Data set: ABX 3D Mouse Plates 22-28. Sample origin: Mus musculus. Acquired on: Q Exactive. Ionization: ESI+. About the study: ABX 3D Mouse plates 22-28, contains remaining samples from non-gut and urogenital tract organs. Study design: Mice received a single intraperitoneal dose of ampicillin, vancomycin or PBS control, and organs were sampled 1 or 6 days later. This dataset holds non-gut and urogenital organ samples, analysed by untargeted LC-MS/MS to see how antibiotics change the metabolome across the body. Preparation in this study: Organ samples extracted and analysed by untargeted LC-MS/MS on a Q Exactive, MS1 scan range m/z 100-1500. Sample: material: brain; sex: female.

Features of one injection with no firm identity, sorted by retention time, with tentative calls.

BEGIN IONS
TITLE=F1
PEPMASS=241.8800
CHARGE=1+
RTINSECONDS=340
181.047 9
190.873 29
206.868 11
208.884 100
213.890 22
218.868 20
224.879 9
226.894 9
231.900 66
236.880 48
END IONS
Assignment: Likely inorganic or metal-containing ion.

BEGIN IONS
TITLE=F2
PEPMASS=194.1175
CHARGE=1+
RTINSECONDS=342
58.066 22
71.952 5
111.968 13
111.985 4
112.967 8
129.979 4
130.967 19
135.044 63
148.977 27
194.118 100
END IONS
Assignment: [M]+ of C11H16NO2; best candidate, uncertain: (4-carboxyphenyl)methyl-trimethylazanium, C[N+](C)(C)Cc1ccc(C(=O)O)cc1.
Ranked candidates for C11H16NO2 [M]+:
- (4-carboxyphenyl)methyl-trimethylazanium, C[N+](C)(C)Cc1ccc(C(=O)O)cc1: 0.53
- other: 0.47
Fragment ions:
- 194.118 = precursor
- 135.044 = C8H7O2+ (loss of C3H9N)
- 58.066 = C3H8N+ (loss of C8H8O2)

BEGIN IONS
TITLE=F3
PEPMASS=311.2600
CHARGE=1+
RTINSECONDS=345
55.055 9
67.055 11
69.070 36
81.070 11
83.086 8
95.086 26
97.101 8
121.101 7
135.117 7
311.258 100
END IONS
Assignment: Tentatively the lipid MG 16:1 (C19H36O4, [M+H-H2O]+).
Fragment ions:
- 311.258 = precursor
- 135.117 = C10H15+ (loss of C9H20O3)
- 121.101 = C9H13+ (loss of C10H22O3)
- 97.101 = C7H13+
- 95.086 = C7H11+
- 83.086 = C6H11+
- 81.070 = C6H9+
- 69.070 = C5H9+
- 67.055 = C5H7+
- 55.055 = C4H7+

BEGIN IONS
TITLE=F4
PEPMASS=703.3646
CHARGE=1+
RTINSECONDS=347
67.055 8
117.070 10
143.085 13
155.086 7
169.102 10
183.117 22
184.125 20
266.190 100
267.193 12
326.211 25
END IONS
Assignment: Fragments with one fitting formula: 169.102 C13H13+, 155.086 C12H11+, 143.085 C11H11+, 117.070 C9H9+, 67.055 C5H7+.

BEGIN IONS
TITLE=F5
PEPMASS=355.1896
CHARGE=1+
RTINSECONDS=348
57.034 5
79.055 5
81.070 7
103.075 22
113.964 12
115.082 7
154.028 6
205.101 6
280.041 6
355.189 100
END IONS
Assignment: Tentative composition C20H28NaO4+. A better scan would help confirm this.
Fragment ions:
- 355.189 = precursor
- 103.075 = C5H11O2+
- 81.070 = C6H9+
- 79.055 = C6H7+
- 57.034 = C3H5O+

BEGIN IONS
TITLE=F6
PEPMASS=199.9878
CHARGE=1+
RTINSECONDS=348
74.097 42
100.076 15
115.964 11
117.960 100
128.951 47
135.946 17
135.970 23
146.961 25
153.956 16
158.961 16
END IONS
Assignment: Likely inorganic or metal-containing ion.

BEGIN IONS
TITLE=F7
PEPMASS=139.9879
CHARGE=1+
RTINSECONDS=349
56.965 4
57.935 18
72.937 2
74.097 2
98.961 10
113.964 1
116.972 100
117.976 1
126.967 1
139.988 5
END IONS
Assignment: Likely inorganic or metal-containing ion. A better scan would help confirm this.

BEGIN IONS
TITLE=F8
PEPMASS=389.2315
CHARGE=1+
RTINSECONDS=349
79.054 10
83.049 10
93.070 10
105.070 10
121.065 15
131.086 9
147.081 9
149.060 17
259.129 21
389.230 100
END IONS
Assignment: Fragments with one fitting formula: 131.086 C10H11+, 121.065 C8H9O+, 105.070 C8H9+, 93.070 C7H9+, 83.049 C5H7O+, 79.054 C6H7+.

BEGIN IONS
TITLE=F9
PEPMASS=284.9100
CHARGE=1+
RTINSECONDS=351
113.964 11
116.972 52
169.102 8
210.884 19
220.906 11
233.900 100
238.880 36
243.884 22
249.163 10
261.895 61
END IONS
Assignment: Likely inorganic or metal-containing ion.

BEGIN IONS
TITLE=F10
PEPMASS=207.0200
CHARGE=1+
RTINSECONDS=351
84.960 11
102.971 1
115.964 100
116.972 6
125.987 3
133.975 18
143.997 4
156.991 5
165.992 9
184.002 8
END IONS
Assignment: Likely inorganic or metal-containing ion.

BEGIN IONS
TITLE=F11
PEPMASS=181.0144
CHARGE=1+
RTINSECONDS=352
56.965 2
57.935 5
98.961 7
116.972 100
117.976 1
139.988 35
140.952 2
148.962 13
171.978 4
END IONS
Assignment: Likely inorganic or metal-containing ion.

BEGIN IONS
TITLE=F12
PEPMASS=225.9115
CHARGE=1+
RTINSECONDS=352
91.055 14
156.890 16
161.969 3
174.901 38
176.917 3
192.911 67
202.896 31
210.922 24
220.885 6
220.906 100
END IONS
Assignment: Likely inorganic or metal-containing ion.

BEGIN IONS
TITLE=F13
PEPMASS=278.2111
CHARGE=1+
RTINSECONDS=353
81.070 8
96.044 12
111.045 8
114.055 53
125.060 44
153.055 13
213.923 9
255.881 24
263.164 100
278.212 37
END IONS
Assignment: Tentative composition C17H28NO2+. This ion alone may not settle the call.

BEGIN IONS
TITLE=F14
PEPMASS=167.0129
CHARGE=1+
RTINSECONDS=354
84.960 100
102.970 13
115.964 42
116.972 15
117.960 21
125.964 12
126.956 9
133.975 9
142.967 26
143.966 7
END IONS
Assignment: Likely inorganic or metal-containing ion.

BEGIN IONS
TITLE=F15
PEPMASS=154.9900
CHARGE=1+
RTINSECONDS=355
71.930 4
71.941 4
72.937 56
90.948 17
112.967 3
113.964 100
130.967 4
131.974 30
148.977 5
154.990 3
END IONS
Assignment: Likely inorganic or metal-containing ion.

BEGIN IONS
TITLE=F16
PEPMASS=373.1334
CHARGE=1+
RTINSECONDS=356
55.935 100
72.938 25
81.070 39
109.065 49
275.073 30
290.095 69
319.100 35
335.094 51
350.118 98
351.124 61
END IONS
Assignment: Reads as iron adduct ion (FeC16H30N2O2Cl+).

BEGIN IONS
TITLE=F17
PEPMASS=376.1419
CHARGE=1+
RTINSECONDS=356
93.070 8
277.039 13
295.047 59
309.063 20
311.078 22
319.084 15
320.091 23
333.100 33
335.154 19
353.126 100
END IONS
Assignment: Fragments with one fitting formula: 93.070 C7H9+.

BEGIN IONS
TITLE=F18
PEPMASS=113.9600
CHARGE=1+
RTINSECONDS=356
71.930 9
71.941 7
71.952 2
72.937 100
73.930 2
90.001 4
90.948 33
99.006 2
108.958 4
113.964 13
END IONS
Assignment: Likely inorganic or metal-containing ion.

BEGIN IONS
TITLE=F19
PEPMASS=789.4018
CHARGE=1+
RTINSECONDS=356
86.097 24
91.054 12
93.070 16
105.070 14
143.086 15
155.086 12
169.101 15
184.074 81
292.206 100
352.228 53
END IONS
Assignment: Fragments with one fitting formula: 169.101 C13H13+, 155.086 C12H11+, 143.086 C11H11+, 105.070 C8H9+, 93.070 C7H9+, 91.054 C7H7+, 86.097 C5H12N+.

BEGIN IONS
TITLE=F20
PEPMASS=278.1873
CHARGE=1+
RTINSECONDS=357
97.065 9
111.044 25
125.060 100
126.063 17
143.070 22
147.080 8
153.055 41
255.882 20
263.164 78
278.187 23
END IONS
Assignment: Fragments with one fitting formula: 125.060 C7H9O2+, 111.044 C6H7O2+, 97.065 C6H9O+.

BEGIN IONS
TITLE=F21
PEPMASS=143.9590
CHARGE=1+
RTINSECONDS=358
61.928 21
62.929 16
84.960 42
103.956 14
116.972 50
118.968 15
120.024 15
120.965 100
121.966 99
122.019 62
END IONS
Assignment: Likely inorganic or metal-containing ion.

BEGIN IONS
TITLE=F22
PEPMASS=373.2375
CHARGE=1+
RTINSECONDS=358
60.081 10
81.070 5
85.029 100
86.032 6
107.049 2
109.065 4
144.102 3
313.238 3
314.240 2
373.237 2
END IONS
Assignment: Tentative composition C23H33O4+. A better scan would help confirm this.
Fragment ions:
- 373.237 = precursor
- 109.065 = C7H9O+
- 85.029 = C4H5O2+
- 81.070 = C6H9+

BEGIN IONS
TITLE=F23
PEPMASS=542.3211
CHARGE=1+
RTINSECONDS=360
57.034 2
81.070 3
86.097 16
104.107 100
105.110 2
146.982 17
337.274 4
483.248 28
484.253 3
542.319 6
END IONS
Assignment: Likely formula C26H50NO7P ([M+Na]+, ion C26H50NNaO7P+). Likely class: Glycerophospholipids.
Fragment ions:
- 542.319 = precursor
- 483.248 = C23H41NaO7P+ (loss of C3H9N)
- 337.274 = C21H37O3+
- 146.982 = C2H5NaO4P+
- 104.107 = C5H14NO+
- 86.097 = C5H12N+

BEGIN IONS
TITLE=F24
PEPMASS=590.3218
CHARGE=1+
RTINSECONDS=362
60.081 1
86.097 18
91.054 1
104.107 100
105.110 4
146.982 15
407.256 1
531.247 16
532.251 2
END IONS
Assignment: Tentatively the lipid LPC 22:6 (C30H50NO7P, [M+Na]+).
Fragment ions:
- 531.247 = C27H41NaO7P+ (loss of C3H9N)
- 146.982 = C2H5NaO4P+
- 104.107 = C5H14NO+
- 86.097 = C5H12N+

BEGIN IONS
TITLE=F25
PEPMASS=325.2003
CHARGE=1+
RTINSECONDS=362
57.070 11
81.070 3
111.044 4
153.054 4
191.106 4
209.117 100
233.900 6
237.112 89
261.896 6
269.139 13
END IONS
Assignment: Likely formula C18H28O5 ([M+H]+, ion C18H29O5+).
Fragment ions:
- 269.139 = C14H21O5+ (loss of C4H8)
- 237.112 = C13H17O4+ (loss of C5H12O)
- 209.117 = C12H17O3+ (loss of C6H12O2)
- 191.106 = C12H15O2+ (loss of C6H14O3)
- 153.054 = C8H9O3+ (loss of C10H20O2)
- 111.044 = C6H7O2+
- 57.070 = C4H9+

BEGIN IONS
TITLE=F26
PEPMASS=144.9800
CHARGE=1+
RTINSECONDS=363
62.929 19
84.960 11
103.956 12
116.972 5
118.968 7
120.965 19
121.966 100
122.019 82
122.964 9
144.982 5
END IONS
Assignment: Likely inorganic or metal-containing ion.

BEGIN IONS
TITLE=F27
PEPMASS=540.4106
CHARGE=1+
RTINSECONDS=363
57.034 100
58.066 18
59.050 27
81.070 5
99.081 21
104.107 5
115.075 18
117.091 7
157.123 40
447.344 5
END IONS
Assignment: Likely formula C27H54O9 ([M+NH4]+, ion C27H58NO9+). Likely class: Organooxygen compounds.
Ranked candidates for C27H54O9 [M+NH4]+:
- C=CCOCC(C)OCC(C)OCC(C)OCC(C)OCC(C)OCC(C)OCC(C)OCC(C)O (in silico): 0.19
- C=CCOC(C)COC(C)COC(C)COC(C)COC(C)COC(C)COC(C)COC(C)CO (in silico): 0.03
- other: 0.78
Fragment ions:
- 157.123 = C9H17O2+
- 117.091 = C6H13O2+
- 115.075 = C6H11O2+
- 99.081 = C6H11O+
- 81.070 = C6H9+
- 59.050 = C3H7O+
- 57.034 = C3H5O+

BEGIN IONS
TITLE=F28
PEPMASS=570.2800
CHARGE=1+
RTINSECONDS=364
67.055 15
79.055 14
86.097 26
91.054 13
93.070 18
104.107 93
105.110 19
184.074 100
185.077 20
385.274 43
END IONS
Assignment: Tentatively the lipid LPS 22:6 (C28H44NO9P, [M+H]+). A better scan would help confirm this.
Fragment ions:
- 385.274 = C25H37O3+ (loss of C3H8NO6P)
- 184.074 = C5H15NO4P+
- 104.107 = C5H14NO+
- 93.070 = C7H9+
- 91.054 = C7H7+
- 86.097 = C5H12N+
- 79.055 = C6H7+
- 67.055 = C5H7+

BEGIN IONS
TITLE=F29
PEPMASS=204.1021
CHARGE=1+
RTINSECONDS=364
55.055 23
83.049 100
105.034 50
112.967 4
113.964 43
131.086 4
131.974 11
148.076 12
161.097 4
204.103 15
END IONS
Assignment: [M+H]+ of C12H13NO2; best candidate, uncertain: N-[(E)-2-methylbut-2-enoyl]benzamide, CC=C(C)C(=O)NC(=O)c1ccccc1.
Ranked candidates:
- N-[(E)-2-methylbut-2-enoyl]benzamide, CC=C(C)C(=O)NC(=O)c1ccccc1 as [M+H]+: 0.68
- 3-benzamido-2-methylbutanoic acid, CC(NC(=O)c1ccccc1)C(C)C(=O)O as [M+H-H2O]+: 0.07
- N-(3-methylbut-2-enoyl)benzamide, CC(C)=CC(=O)NC(=O)c1ccccc1 as [M+H]+: 0.07
- other: 0.18
Fragment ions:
- 204.103 = precursor
- 161.097 = C11H13O+ (loss of HNCO)
- 148.076 = C9H10NO+ (loss of C3H4O)
- 131.086 = C10H11+ (loss of C2H3NO2)
- 105.034 = C7H5O+ (loss of C5H9NO)
- 83.049 = C5H7O+ (loss of C7H7NO)
- 55.055 = C4H7+ (loss of C8H7NO2)

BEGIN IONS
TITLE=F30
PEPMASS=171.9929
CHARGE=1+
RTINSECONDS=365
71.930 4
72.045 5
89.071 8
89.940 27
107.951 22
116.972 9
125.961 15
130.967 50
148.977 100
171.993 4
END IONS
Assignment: Likely inorganic or metal-containing ion.
